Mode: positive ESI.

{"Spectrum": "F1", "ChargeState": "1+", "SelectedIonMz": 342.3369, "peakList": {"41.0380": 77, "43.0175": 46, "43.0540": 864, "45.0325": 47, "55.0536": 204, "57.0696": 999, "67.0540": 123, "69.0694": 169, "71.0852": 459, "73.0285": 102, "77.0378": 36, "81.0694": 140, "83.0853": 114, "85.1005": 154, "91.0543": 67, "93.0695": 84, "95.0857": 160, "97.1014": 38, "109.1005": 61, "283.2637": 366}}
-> Tentatively hexadecanoylcholine, CCCCCCCCCCCCCCCC(=O)OCC[N+](C)(C)C or a related isomer (C21H44NO2, [M]+). Confidence 0.56. tR 128 s.
Chance of each structure for C21H44NO2 [M]+: hexadecanoylcholine, CCCCCCCCCCCCCCCC(=O)OCC[N+](C)(C)C, p=0.56; none of these, p=0.44
Peaks: 283.2637 C18H35O2+ loss of C3H9N; 109.1005 C8H13+; 95.0857 C7H11+; 93.0695 C7H9+; 91.0543 C7H7+; 85.1005 C6H13+; 83.0853 C6H11+; 81.0694 C6H9+; 73.0285 C3H5O2+; 71.0852 C5H11+; 69.0694 C5H9+; 67.0540 C5H7+; 57.0696 C4H9+; 55.0536 C4H7+; 45.0325 C2H5O+; 43.0540 C3H7+; 43.0175 C2H3O+; 41.0380 C3H5+

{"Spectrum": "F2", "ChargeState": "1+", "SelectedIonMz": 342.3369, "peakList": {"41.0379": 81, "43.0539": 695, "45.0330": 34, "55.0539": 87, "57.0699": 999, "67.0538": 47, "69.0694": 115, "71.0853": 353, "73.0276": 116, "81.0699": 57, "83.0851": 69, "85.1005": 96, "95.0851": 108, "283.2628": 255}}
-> Tentatively hexadecanoylcholine, CCCCCCCCCCCCCCCC(=O)OCC[N+](C)(C)C or a related isomer (C21H44NO2, [M]+). Confidence 0.56. tR 131 s.
Chance of each structure for C21H44NO2 [M]+: hexadecanoylcholine, CCCCCCCCCCCCCCCC(=O)OCC[N+](C)(C)C, p=0.56; none of these, p=0.44
Peaks: 283.2628 C18H35O2+ loss of C3H9N; 95.0851 C7H11+; 85.1005 C6H13+; 83.0851 C6H11+; 81.0699 C6H9+; 73.0276 C3H5O2+; 71.0853 C5H11+; 69.0694 C5H9+; 67.0538 C5H7+; 57.0699 C4H9+; 55.0539 C4H7+; 43.0539 C3H7+; 41.0379 C3H5+

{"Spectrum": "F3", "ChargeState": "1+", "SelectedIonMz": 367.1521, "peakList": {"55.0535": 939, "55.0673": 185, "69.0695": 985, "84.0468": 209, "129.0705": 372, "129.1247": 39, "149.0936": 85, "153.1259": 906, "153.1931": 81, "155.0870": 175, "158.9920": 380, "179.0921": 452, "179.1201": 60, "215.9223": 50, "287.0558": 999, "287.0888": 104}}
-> Ion formula probably C20H24NaO5+. A better scan would help confirm this. Confidence 0.78. tR 151 s.
Peaks: 179.0921 C7H15O5+ loss of C13H9Na; 153.1259 C10H17O+; 149.0936 C8H14NaO+; 129.0705 C10H9+; 69.0695 C5H9+; 55.0535 C4H7+

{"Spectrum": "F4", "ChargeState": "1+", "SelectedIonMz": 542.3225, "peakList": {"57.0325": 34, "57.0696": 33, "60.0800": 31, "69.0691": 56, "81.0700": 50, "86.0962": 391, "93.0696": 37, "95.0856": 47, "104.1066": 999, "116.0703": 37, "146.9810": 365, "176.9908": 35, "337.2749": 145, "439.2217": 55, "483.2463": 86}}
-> Ion formula probably C26H50NNaO7P+. Confidence 0.59. tR 138 s.
Peaks: 483.2463 C23H41NaO7P+ loss of C3H9N; 439.2217 C21H37NaO6P+ loss of C5H13NO; 337.2749 C21H37O3+; 146.9810 C2H5NaO4P+; 104.1066 C5H14NO+; 95.0856 C7H11+; 86.0962 C5H12N+; 81.0700 C6H9+; 69.0691 C5H9+

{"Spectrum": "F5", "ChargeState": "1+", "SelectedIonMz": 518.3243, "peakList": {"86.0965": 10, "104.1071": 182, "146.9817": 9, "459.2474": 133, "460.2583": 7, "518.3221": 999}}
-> Probably LPC 16:0, C24H50NO7P, as [M+Na]+. Confidence 0.73. tR 147 s.
Peaks: 518.3221 C24H50NNaO7P+ (precursor); 459.2474 C21H41NaO7P+ loss of C3H9N; 146.9817 C2H5NaO4P+; 104.1071 C5H14NO+; 86.0965 C5H12N+

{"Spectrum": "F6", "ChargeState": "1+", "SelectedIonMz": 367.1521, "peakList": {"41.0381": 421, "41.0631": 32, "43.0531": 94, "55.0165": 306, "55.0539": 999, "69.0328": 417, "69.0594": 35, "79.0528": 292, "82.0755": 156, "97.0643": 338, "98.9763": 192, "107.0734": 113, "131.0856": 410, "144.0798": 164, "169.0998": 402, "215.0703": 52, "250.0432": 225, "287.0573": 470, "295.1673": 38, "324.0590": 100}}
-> Ion formula probably C20H24NaO5+. Confidence 0.55. tR 150 s.
Peaks: 215.0703 C13H11O3+ loss of C7H13NaO2; 169.0998 C13H13+ loss of C7H11NaO5; 131.0856 C10H11+; 97.0643 C6H9O+; 69.0328 C4H5O+; 55.0539 C4H7+; 55.0165 CH4NaO+; 43.0531 C3H7+; 41.0381 C3H5+

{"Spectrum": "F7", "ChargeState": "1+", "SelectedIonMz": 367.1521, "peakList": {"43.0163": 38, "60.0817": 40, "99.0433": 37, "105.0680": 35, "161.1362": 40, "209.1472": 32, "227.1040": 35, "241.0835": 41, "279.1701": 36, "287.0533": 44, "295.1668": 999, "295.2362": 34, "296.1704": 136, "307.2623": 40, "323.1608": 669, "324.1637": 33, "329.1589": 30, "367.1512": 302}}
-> Ion formula probably C20H24NaO5+. Confidence 0.53. tR 150 s.
Peaks: 367.1512 C20H24NaO5+ (precursor); 323.1608 C19H24NaO3+ loss of CO2; 241.0835 C13H14NaO3+ loss of C7H10O2

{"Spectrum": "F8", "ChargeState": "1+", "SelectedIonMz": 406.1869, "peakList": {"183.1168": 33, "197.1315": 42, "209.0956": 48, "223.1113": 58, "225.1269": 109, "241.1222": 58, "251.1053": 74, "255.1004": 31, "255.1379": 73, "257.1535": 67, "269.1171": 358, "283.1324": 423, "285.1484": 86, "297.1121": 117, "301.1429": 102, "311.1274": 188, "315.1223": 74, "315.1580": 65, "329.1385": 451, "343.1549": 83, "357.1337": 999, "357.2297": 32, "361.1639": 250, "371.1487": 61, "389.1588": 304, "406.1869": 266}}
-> Ion formula probably C21H28NO7+. Confidence 0.63. tR 140 s.
Chance of each structure for C21H24O7 [M+NH4]+: Basiliolide B, C=CC1(C)CCC2C(C)(C(=O)OC)C3C=C4C=C(OC)OC(=O)C1C42OC3=O, p=0.29; COC(=O)C1C2C3(CCC(OC(C)=O)C2(C)C(=O)O3)C2=CCC3CC21CC3=O, p=0.13; none of these, p=0.58
Peaks: 406.1869 C21H28NO7+ (precursor); 389.1588 C21H25O7+ loss of NH3; 371.1487 C21H23O6+ loss of H2O + NH3; 361.1639 C20H25O6+ loss of CH3NO; 357.1337 C20H21O6+ loss of CH7NO; 343.1549 C20H23O5+ loss of CH5NO2; 329.1385 C19H21O5+ loss of C2H7NO2; 315.1580 C19H23O4+ loss of C2H5NO3; 315.1223 C18H19O5+ loss of C3H9NO2; 311.1274 C19H19O4+ loss of C2H9NO3; 301.1429 C18H21O4+ loss of C3H7NO3; 297.1121 C18H17O4+ loss of C3H11NO3; 285.1484 C18H21O3+ loss of C3H7NO4; 283.1324 C18H19O3+ loss of C3H9NO4; 269.1171 C17H17O3+ loss of C4H11NO4; 257.1535 C17H21O2+ loss of C4H7NO5; 255.1379 C17H19O2+ loss of C4H9NO5; 241.1222 C16H17O2+ loss of C5H11NO5; 225.1269 C16H17O+ loss of C5H11NO6; 223.1113 C16H15O+ loss of C5H13NO6; 209.0956 C15H13O+ loss of C6H15NO6; 197.1315 C15H17+

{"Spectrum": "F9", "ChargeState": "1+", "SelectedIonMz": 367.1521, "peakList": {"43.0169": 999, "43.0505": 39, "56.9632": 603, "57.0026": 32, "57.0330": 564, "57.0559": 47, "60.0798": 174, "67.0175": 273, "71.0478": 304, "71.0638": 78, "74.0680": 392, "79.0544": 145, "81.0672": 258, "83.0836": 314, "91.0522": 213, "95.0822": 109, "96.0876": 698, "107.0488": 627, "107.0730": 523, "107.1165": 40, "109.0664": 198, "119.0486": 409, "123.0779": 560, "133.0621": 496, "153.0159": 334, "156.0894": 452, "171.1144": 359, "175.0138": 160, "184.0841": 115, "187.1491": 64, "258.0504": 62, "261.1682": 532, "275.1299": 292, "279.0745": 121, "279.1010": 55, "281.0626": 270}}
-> Tentatively Terbufibrol, CC(C)(C)c1ccc(OCC(O)COc2ccc(C(=O)O)cc2)cc1 (C20H24O5, [M+Na]+). Confidence 0.51. tR 148 s.
Chance of each structure for C20H24O5 [M+Na]+: Terbufibrol, CC(C)(C)c1ccc(OCC(O)COc2ccc(C(=O)O)cc2)cc1, p=0.51; (4-methoxyphenyl) 4-(6-hydroxyhexoxy)benzoate, COc1ccc(OC(=O)c2ccc(OCCCCCCO)cc2)cc1, p=0.05; none of these, p=0.44
Peaks: 279.1010 C18H15O3+ loss of C2H9NaO2; 187.1491 C14H19+ loss of C6H5NaO5; 153.0159 C5H6NaO4+; 133.0621 C7H10NaO+; 123.0779 C6H12NaO+; 119.0486 C8H7O+; 107.0488 C7H7O+; 79.0544 C6H7+; 71.0478 C4H7O+; 67.0175 C4H3O+; 57.0330 C3H5O+; 43.0169 C2H3O+

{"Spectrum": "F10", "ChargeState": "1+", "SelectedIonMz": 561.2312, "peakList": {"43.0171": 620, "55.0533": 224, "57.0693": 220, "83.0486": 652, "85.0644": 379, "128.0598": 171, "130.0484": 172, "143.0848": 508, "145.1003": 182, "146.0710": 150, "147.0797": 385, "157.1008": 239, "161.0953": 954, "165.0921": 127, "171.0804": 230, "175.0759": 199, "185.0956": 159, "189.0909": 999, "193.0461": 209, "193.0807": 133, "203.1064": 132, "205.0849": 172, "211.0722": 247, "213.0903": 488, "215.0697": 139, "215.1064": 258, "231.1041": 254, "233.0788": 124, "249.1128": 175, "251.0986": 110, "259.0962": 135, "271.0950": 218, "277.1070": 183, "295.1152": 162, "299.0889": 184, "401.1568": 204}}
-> Ion formula probably C29H37O11+. A better scan would help confirm this. Confidence 0.76. tR 148 s.
Peaks: 401.1568 C22H25O7+ loss of C7H12O4; 299.0889 C17H15O5+; 295.1152 C15H19O6+; 277.1070 C15H17O5+; 271.0950 C16H15O4+; 259.0962 C15H15O4+; 249.1128 C14H17O4+; 233.0788 C13H13O4+; 215.1064 C14H15O2+; 215.0697 C13H11O3+; 213.0903 C14H13O2+; 205.0849 C12H13O3+; 203.1064 C13H15O2+; 189.0909 C12H13O2+; 185.0956 C13H13O+; 175.0759 C11H11O2+; 171.0804 C12H11O+; 161.0953 C11H13O+; 157.1008 C12H13+; 147.0797 C10H11O+; 145.1003 C11H13+; 143.0848 C11H11+; 85.0644 C5H9O+; 83.0486 C5H7O+; 57.0693 C4H9+; 55.0533 C4H7+; 43.0171 C2H3O+

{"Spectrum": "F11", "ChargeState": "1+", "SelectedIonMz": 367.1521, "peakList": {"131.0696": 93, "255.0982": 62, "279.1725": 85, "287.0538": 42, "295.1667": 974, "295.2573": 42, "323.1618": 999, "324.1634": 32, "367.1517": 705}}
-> Ion formula probably C20H24NaO5+. Confidence 0.53. tR 147 s.
Peaks: 367.1517 C20H24NaO5+ (precursor); 323.1618 C19H24NaO3+ loss of CO2; 255.0982 C14H16NaO3+ loss of C6H8O2; 131.0696 C6H11O3+

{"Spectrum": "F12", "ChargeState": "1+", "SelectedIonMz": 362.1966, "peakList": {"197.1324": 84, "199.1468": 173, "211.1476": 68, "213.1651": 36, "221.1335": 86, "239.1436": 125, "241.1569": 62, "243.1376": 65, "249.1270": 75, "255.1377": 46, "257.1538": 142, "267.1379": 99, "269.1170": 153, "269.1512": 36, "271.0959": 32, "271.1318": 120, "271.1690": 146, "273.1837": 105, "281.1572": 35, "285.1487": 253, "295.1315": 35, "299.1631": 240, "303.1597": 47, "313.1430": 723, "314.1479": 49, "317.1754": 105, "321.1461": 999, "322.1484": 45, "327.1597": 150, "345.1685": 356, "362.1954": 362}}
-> Probably not a sample metabolite as such: calcium adduct ion, CaC16H34O6+. Confidence 0.81. tR 151 s.

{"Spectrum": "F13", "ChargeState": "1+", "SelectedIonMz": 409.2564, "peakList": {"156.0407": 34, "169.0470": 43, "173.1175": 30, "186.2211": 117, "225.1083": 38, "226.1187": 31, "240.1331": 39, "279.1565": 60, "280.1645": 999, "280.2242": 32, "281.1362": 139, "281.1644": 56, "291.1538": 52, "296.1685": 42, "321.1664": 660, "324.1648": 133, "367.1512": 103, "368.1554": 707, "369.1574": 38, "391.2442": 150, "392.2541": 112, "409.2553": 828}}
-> Ion formula probably C21H38NaO6+. The call may need more than this one scan. Confidence 0.65. tR 152 s.
Peaks: 409.2553 C21H38NaO6+ (precursor); 391.2442 C21H36NaO5+ loss of H2O; 321.1664 C16H26NaO5+ loss of C5H12O; 281.1362 C13H22NaO5+ loss of C8H16O; 279.1565 C14H24NaO4+ loss of C7H14O2; 169.0470 C6H10NaO4+

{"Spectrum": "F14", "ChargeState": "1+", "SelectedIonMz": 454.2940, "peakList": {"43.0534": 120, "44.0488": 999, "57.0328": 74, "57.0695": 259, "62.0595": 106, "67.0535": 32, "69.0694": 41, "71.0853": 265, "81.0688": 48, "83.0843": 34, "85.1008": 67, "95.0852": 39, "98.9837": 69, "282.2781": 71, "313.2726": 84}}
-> A weak lead: LPE 16:0, C21H44NO7P, [M+H]+. Confidence 0.61. tR 146 s.
Peaks: 313.2726 C19H37O3+ loss of C2H8NO4P; 282.2781 C18H36NO+ loss of C3H9O6P; 98.9837 H4O4P+; 85.1008 C6H13+; 81.0688 C6H9+; 71.0853 C5H11+; 69.0694 C5H9+; 62.0595 C2H8NO+; 57.0695 C4H9+; 57.0328 C3H5O+; 44.0488 C2H6N+; 43.0534 C3H7+

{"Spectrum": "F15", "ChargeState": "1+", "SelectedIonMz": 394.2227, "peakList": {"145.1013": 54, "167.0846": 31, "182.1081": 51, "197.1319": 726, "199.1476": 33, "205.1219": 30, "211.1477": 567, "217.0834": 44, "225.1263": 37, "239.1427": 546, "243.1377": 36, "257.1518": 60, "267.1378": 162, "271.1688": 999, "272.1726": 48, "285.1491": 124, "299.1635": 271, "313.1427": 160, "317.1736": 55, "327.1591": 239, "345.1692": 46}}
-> C21H32NO6+; most likely C21H28O6 as [M+NH4]+. No structure assigned. A better scan would help confirm this. Confidence 0.90. tR 143 s.
Peaks: 345.1692 C20H25O5+ loss of CH7NO; 327.1591 C20H23O4+ loss of CH9NO2; 317.1736 C19H25O4+ loss of C2H7NO2; 313.1427 C19H21O4+ loss of C2H11NO2; 299.1635 C19H23O3+ loss of C2H9NO3; 285.1491 C18H21O3+ loss of C3H11NO3; 271.1688 C18H23O2+ loss of C3H9NO4; 267.1378 C18H19O2+ loss of C3H13NO4; 257.1518 C17H21O2+ loss of C4H11NO4; 211.1477 C16H19+ loss of C5H13NO6; 197.1319 C15H17+ loss of C6H15NO6; 145.1013 C11H13+

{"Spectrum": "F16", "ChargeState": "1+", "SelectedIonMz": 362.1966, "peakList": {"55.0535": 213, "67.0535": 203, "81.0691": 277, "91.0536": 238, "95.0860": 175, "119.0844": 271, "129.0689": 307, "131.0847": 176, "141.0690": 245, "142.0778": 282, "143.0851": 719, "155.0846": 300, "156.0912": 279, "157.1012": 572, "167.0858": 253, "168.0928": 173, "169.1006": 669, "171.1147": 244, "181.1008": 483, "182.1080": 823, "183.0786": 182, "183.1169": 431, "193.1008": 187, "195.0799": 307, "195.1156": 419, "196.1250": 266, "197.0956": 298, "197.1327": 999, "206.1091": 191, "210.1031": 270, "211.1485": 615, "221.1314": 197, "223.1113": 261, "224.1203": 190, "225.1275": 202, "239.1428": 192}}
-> Probably not a sample metabolite as such: calcium adduct ion, CaC16H34O6+. Confidence 0.69. tR 151 s.

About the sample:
Sample origin: Thapsia garganica
Preparation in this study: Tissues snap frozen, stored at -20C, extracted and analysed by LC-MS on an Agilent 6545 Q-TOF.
Study: Thapsia Chemical Defense
